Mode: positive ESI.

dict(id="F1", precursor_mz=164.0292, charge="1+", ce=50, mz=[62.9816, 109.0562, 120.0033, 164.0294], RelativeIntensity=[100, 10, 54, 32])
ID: Reads as inorganic or metal-containing ion. This scan alone may not settle the call. Observed at 9.2 min.

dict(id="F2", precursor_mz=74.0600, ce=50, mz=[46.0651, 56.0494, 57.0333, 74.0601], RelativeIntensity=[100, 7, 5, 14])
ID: Mass differences fit CO to 46.0651. Main product ions: 57.0333 C3H5O+, 56.0494 C3H6N+, 46.0651 C2H8N+. Likely formula C3H7NO ([M+H]+, ion C3H8NO+). Class: Carboxylic acids and derivatives. The spectrum may be mixed. Observed at 9.2 min.
Possible structures for C3H7NO [M+H]+ (probability): Dimethylformamide, CN(C)C=O: 24%; N-Methylacetamide, CNC(C)=O: 3%; not listed: 73%

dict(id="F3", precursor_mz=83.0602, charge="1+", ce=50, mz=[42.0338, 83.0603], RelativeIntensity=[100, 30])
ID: The ion is C4H7N2+. This scan alone may not settle the call. Observed at 9.2 min.

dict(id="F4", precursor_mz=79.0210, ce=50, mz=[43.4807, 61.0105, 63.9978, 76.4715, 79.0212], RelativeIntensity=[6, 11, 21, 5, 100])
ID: Mass differences fit H2O to 61.0105. Dimethyl sulfoxide, C[S+](C)[O-]; C2H6OS, [M+H]+. No standard was run. Observed at 9.2 min.
Possible structures for C2H6OS [M+H]+ (probability): Dimethyl sulfoxide, C[S+](C)[O-]: 90%; not listed: 10%

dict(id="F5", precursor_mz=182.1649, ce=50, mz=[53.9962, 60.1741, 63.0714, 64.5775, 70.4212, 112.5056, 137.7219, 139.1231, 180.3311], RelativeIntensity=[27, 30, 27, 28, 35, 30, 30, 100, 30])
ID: Likely formula C10H19N3 ([M+H]+, ion C10H20N3+). Some main peaks are unassigned, so the spectrum may be mixed. Observed at 9.2 min.

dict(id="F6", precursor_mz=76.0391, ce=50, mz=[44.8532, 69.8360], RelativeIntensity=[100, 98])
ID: Ion formula probably C2H6NO2+. This scan alone may not settle the call. Some main peaks are unassigned, so the spectrum may be mixed. Observed at 9.2 min.

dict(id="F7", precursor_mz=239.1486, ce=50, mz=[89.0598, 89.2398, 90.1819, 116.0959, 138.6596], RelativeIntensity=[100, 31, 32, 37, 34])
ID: The ion is C10H23O6+. This scan alone may not settle the call. Some main peaks are unassigned, so the spectrum may be mixed. Observed at 9.2 min.

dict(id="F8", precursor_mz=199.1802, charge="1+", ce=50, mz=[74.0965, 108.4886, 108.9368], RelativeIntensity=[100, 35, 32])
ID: The ion is C11H23N2O+. This scan alone may not settle the call. Observed at 9.2 min.
Possible structures for C11H22N2O [M+H]+ (probability): 3-cyclohexyl-1,1-diethylurea, CCN(CC)C(=O)NC1CCCCC1: 22%; not listed: 78%

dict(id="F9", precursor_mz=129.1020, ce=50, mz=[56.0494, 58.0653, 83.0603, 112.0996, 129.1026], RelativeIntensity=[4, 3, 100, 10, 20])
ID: Mass differences fit C2H6O to 83.0603. Fragment formulas: 83.0603 C4H7N2+, 56.0494 C3H6N+. Likely formula C6H12N2O ([M+H]+, ion C6H13N2O+). The spectrum may be mixed. Observed at 9.2 min.

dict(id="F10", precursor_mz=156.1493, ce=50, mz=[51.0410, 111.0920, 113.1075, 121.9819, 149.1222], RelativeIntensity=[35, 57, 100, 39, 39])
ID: Mass differences fit C2H7N to 111.0920. Main product ions: 113.1075 C6H13N2+, 111.0920 C6H11N2+. Likely formula C8H17N3 ([M+H]+, ion C8H18N3+). Observed at 9.2 min.
Possible structures for C8H17N3 [M+H]+ (probability): 1-Ethyl-3-(3-dimethylaminopropyl)carbodiimide, CCN=C=NCCCN(C)C: 47%; 2-(2-propyl-4,5-dihydroimidazol-1-yl)ethanamine, CCCC1=NCCN1CCN: 5%; N,N,6-trimethyl-2,6-diazaspiro[3.3]heptan-2-amine, CN1CC2(C1)CN(N(C)C)C2: 4%; not listed: 44%

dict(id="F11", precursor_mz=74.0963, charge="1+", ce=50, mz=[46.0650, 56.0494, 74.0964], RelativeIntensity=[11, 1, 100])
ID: Mass differences fit C2H4 to 46.0650. The ion is C4H12N+. Class: Organonitrogen compounds. Observed at 9.2 min.

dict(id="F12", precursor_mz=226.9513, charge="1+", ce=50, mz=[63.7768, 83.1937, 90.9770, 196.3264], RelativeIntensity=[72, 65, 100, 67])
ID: Likely salt cluster ion: C3HO4F3Na3+. This scan alone may not settle the call. Observed at 9.2 min.

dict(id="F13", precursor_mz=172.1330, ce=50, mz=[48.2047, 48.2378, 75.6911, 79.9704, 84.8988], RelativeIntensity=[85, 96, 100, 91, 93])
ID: The ion is C9H18NO2+. This scan alone may not settle the call. Some main peaks are unassigned, so the spectrum may be mixed. Observed at 9.2 min.

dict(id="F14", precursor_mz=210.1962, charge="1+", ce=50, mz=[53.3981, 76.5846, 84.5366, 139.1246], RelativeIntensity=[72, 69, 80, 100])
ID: The ion is C12H24N3+. This scan alone may not settle the call. Some main peaks are unassigned, so the spectrum may be mixed. The spectrum may be mixed. Observed at 9.2 min.

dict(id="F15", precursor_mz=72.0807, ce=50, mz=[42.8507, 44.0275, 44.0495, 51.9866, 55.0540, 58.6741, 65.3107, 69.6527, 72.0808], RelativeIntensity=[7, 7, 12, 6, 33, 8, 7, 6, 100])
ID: Mass differences fit NH3 to 55.0540, C2H4 to 44.0495. Assigned ions: 55.0540 C4H7+, 44.0495 C2H6N+. Likely formula C4H9N ([M+H]+, ion C4H10N+). Observed at 9.2 min.
Possible structures for C4H9N [M+H]+ (probability): Pyrrolidine, C1CCNC1: 18%; not listed: 82%

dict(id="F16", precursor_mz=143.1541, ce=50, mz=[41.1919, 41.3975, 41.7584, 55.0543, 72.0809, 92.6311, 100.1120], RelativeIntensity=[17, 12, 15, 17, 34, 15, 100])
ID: Assigned ions: 100.1120 C6H14N+, 72.0809 C4H10N+, 55.0543 C4H7+. The ion is C8H19N2+. Observed at 9.2 min.

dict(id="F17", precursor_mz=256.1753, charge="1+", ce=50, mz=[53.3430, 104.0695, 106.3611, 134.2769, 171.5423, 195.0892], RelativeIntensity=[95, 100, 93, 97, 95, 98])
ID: The ion is C10H26NO6+. This ion alone may not settle the call. Some main peaks are unassigned, so the spectrum may be mixed. Observed at 9.2 min.

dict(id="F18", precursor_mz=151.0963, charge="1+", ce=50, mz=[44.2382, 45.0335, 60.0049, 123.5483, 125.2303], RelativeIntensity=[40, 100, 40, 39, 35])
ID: The ion is C6H15O4+. This scan alone may not settle the call. Some main peaks are unassigned, so the spectrum may be mixed. Observed at 9.2 min.

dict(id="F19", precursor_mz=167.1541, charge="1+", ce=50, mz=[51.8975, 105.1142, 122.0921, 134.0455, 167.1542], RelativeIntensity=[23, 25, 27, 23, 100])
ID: Ion formula probably C10H19N2+. This scan alone may not settle the call. Observed at 9.3 min.

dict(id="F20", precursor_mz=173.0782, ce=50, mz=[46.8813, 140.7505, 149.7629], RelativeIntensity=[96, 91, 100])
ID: The ion is C6H14NaO4+. This ion alone may not settle the call. Some main peaks are unassigned, so the spectrum may be mixed. Observed at 9.3 min.

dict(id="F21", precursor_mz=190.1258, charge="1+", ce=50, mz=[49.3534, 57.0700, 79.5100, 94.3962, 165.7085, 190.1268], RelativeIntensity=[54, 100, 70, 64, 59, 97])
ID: The ion is C9H20NOS+. This scan alone may not settle the call. Some main peaks are unassigned, so the spectrum may be mixed. Observed at 9.3 min.

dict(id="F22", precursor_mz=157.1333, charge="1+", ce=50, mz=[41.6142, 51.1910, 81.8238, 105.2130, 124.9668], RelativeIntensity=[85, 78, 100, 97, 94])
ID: The ion is C8H17N2O+. This scan alone may not settle the call. Some main peaks are unassigned, so the spectrum may be mixed. Observed at 9.3 min.

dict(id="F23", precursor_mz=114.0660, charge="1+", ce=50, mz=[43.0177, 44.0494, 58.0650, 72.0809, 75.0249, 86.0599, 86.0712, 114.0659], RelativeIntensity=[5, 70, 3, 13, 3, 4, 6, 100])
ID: Assigned ions: 86.0712 C3H8N3+, 58.0650 C3H8N+, 44.0494 C2H6N+, 43.0177 C2H3O+. Likely Creatinine, CN1CC(=O)NC1=N (C4H7N3O, [M+H]+). Class: Carboxylic acids and derivatives. Observed at 9.3 min.
Possible structures for C4H7N3O [M+H]+ (probability): Creatinine, CN1CC(=O)NC1=N: 87%; not listed: 13%

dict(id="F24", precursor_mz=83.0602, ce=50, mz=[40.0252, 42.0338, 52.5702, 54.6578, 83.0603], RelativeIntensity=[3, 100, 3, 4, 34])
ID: The ion is C4H7N2+. This scan alone may not settle the call. Observed at 9.3 min.

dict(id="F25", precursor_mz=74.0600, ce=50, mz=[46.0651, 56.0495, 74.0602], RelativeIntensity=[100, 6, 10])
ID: Mass differences fit CO to 46.0651. Assigned ions: 56.0495 C3H6N+, 46.0651 C2H8N+. Likely formula C3H7NO ([M+H]+, ion C3H8NO+). The spectrum may be mixed. Observed at 9.3 min.
Possible structures for C3H7NO [M+H]+ (probability): Dimethylformamide, CN(C)C=O: 33%; N-Methylacetamide, CNC(C)=O: 13%; Aminoacetone, CC(=O)CN: 4%; Propanamide, CCC(N)=O: 3%; not listed: 47%

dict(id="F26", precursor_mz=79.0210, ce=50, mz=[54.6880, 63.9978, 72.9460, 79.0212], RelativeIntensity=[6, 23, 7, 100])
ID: Likely Dimethyl sulfoxide, C[S+](C)[O-] (C2H6OS, [M+H]+). This scan alone may not settle the call. Observed at 9.3 min.
Possible structures for C2H6OS [M+H]+ (probability): Dimethyl sulfoxide, C[S+](C)[O-]: 84%; not listed: 16%

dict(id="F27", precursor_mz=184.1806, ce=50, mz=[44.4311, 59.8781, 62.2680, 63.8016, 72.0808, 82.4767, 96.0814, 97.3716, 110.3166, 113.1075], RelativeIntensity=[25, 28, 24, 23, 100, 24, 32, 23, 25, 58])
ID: Peaks explained: 113.1075 C6H13N2+, 96.0814 C6H10N+, 72.0808 C4H10N+. The ion is C10H22N3+. Some main peaks are unassigned, so the spectrum may be mixed. Observed at 9.3 min.

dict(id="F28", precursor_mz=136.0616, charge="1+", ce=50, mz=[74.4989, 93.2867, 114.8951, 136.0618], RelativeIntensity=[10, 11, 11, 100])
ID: The ion is C5H6N5+. This scan alone may not settle the call. Observed at 9.3 min.

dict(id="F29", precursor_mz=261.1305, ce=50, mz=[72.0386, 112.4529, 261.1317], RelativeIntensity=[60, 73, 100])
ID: Ion formula probably C10H22NaO6+. This ion alone may not settle the call. Some main peaks are unassigned, so the spectrum may be mixed. Observed at 9.3 min.

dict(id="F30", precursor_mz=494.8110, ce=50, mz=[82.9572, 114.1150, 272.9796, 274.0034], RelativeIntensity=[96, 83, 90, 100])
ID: Reads as inorganic or metal-containing ion. This scan alone may not settle the call. Observed at 9.3 min.

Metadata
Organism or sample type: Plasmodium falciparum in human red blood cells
Mass spectrometer: Thermo Orbitrap Exploris 240
Sample metadata: dose: 41 µM; material: red blood cells; time: 12 h; strain: PfD7-GFP; health: infected; chromatography: HILIC; Atlantis Premier BEH Z-HILIC (100 x 2.1mm, 1.7um)
Data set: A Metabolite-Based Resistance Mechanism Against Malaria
